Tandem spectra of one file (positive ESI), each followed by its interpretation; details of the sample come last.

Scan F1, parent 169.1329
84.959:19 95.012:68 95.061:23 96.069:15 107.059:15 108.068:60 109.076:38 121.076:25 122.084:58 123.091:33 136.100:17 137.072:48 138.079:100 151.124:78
Best ion formula, uncertain: C9H17N2O+. Estimated probability 0.67. tR 39 s.
Assigned peaks: m/z 95.061 C5H7N2+ (loss of C4H10O); m/z 107.059 C6H7N2+ (loss of C3H10O); m/z 109.076 C6H9N2+ (loss of C3H8O); m/z 121.076 C7H9N2+ (loss of C2H8O); m/z 123.091 C7H11N2+ (loss of C2H6O); m/z 151.124 C9H15N2+ (loss of H2O)

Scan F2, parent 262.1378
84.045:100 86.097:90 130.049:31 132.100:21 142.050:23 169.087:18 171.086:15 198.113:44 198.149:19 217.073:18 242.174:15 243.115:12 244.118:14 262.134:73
Small ions: 86.097 C5H12N+. Formula: undetermined. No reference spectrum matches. tR 62 s.

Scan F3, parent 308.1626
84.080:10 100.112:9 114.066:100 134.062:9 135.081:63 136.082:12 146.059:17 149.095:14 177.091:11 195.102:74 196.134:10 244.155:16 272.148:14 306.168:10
Small ions: 100.112 C6H14N+, 84.080 C5H10N+. Formula: undetermined. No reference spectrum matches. tR 52 s.

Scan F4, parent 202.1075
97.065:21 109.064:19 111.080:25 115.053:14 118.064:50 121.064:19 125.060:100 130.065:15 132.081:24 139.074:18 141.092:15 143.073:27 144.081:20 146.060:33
Tentative formulas, best first: C9H16NO4+ (score 0.58, explains 82%). Under C9H16NO4+: fragments: 141.092 C8H13O2+, 139.074 C8H11O2+, 130.065 C9H8N+, 125.060 C7H9O2+, 121.064 C8H9O+, 118.064 C8H8N+, 111.080 C7H11O+, 109.064 C7H9O+, 97.065 C6H9O+. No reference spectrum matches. tR 51 s.

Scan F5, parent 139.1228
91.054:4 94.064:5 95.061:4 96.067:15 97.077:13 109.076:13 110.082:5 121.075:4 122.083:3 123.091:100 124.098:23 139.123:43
Likely formula C8H14N2 ([M+H]+, ion C8H15N2+). Estimated probability 0.88. tR 52 s.
Assigned peaks: m/z 94.064 C6H8N+ (loss of C2H7N); m/z 95.061 C5H7N2+ (loss of C3H8); m/z 97.077 C5H9N2+ (loss of C3H6); m/z 109.076 C6H9N2+ (loss of C2H6); m/z 123.091 C7H11N2+ (loss of CH4); m/z 139.123 precursor

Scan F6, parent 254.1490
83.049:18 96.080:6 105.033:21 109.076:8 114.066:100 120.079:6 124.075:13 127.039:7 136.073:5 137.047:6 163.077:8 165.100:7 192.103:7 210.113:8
Best ion formula, uncertain: C12H20N3O3+. This scan alone may not settle the call. Estimated probability 0.72. tR 31 s.
Possible structures for C12H19N3O3 [M+H]+ (probability): CCCCC(=O)NC(Cc1cncn1C)C(=O)O (in silico), p=11%; CC(C)CC(=O)NC(Cc1cncn1C)C(=O)O (in silico), p=4%; not listed, p=85%
Assigned peaks: m/z 83.049 C5H7O+; m/z 96.080 C6H10N+; m/z 105.033 C7H5O+; m/z 109.076 C6H9N2+; m/z 114.066 C4H8N3O+; m/z 124.075 C7H10NO+; m/z 127.039 C6H7O3+; m/z 136.073 C3H10N3O3+; m/z 163.077 C10H11O2+ (loss of C2H9N3O); m/z 192.103 C11H14NO2+ (loss of CH6N2O); m/z 210.113 C11H16NO3+ (loss of CH4N2)

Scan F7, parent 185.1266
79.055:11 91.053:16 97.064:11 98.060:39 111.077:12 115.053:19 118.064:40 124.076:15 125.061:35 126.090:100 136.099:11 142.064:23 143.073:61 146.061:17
[M+H]+ of C9H16N2O2; best candidate, uncertain: N-[3-(2-oxopyrrolidin-1-yl)propyl]acetamide, CC(=O)NCCCN1CCCC1=O. This scan alone may not settle the call. Estimated probability 0.62. tR 54 s.
Possible structures for C9H16N2O2 [M+H]+ (probability): N-[3-(2-oxopyrrolidin-1-yl)propyl]acetamide, CC(=O)NCCCN1CCCC1=O, p=62%; not listed, p=38%
Assigned peaks: m/z 79.055 C6H7+; m/z 91.053 C7H7+ (loss of C2H10N2O2); m/z 97.064 C6H9O+ (loss of C3H8N2O); m/z 98.060 C5H8NO+ (loss of C4H9NO); m/z 118.064 C8H8N+ (loss of CH9NO2); m/z 124.076 C7H10NO+ (loss of C2H7NO); m/z 125.061 C7H9O2+ (loss of C2H8N2); m/z 126.090 C7H12NO+ (loss of C2H5NO)

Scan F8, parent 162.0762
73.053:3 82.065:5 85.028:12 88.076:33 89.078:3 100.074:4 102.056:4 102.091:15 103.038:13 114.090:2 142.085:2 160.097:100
Likely formula C6H11NO4 ([M+H]+, ion C6H12NO4+). tR 15 s.

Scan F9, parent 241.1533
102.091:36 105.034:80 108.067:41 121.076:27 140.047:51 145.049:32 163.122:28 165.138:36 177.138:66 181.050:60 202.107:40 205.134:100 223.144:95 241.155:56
Best ion formula, uncertain: C12H21N2O3+. This scan alone may not settle the call. Estimated probability 0.69. tR 73 s.
Assigned peaks: m/z 102.091 C5H12NO+; m/z 105.034 C7H5O+; m/z 108.067 C3H10NO3+; m/z 121.076 C7H9N2+; m/z 163.122 C10H15N2+ (loss of C2H6O3); m/z 165.138 C10H17N2+ (loss of C2H4O3); m/z 177.138 C11H17N2+ (loss of CH2O2 + H2O); m/z 205.134 C12H17N2O+ (loss of 2 H2O); m/z 223.144 C12H19N2O2+ (loss of H2O); m/z 241.155 precursor

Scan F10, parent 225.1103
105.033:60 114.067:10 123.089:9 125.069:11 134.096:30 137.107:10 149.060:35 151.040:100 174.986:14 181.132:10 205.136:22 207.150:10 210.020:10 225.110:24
Tentative formulas, best first: C12H17O4+ (score 0.12, explains 41%). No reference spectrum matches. tR 78 s.

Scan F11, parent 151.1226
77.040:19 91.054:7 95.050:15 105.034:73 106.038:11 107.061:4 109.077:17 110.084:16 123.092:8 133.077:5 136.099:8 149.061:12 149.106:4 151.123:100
Best ion formula, uncertain: C9H15N2+. tR 52 s.

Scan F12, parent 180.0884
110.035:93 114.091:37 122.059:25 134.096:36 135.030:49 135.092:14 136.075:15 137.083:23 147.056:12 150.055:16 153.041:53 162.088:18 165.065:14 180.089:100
Likely formula C7H9N5O ([M+H]+, ion C7H10N5O+). Likely class: Imidazopyrimidines. This scan alone may not settle the call. Estimated probability 0.93. tR 27 s.
Possible structures for C7H9N5O [M+H]+ (probability): CN(C)c1nc2nc[nH]c2c(=O)[nH]1, p=46%; not listed, p=54%
Assigned peaks: m/z 110.035 C4H4N3O+ (loss of C3H6N2); m/z 135.030 C5H3N4O+ (loss of C2H7N); m/z 137.083 C6H9N4+ (loss of HNCO); m/z 180.089 precursor

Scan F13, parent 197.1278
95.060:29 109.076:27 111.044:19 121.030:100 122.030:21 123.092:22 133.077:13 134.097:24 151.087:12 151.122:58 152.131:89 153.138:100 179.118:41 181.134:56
Best ion formula, uncertain: C10H17N2O2+. Estimated probability 0.69. tR 57 s.
Assigned peaks: m/z 95.060 C5H7N2+; m/z 109.076 C6H9N2+ (loss of C4H8O2); m/z 111.044 C6H7O2+ (loss of C4H10N2); m/z 123.092 C7H11N2+ (loss of C3H6O2); m/z 133.077 C8H9N2+ (loss of C2H8O2); m/z 134.097 C9H12N+ (loss of CH5NO2); m/z 151.087 C8H11N2O+ (loss of C2H6O); m/z 151.122 C9H15N2+ (loss of CH2O2); m/z 153.138 C9H17N2+ (loss of CO2); m/z 179.118 C10H15N2O+ (loss of H2O)

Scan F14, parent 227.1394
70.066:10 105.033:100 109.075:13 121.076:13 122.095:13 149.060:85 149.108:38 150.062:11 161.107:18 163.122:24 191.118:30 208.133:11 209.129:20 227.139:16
Best ion formula, uncertain: C11H19N2O3+. Estimated probability 0.80. tR 38 s.
Assigned peaks: m/z 70.066 C4H8N+; m/z 105.033 C7H5O+; m/z 109.075 C6H9N2+; m/z 121.076 C7H9N2+; m/z 122.095 C8H12N+; m/z 149.060 C9H9O2+ (loss of C2H10N2O); m/z 149.108 C9H13N2+ (loss of C2H6O3); m/z 161.107 C10H13N2+ (loss of CH6O3); m/z 163.122 C10H15N2+ (loss of CH2O2 + H2O); m/z 191.118 C11H15N2O+ (loss of 2 H2O); m/z 209.129 C11H17N2O2+ (loss of H2O); m/z 227.139 precursor

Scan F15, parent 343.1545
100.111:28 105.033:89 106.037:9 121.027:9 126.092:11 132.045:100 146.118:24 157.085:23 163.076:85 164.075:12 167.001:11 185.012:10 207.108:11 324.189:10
Composition C20H23O5+; not identified further. Much of the strong signal is not assigned to this ion. tR 49 s.

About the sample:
Source: Homo sapiens
Acquired on: impact
Method: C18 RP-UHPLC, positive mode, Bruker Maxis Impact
Material: Stool
Study: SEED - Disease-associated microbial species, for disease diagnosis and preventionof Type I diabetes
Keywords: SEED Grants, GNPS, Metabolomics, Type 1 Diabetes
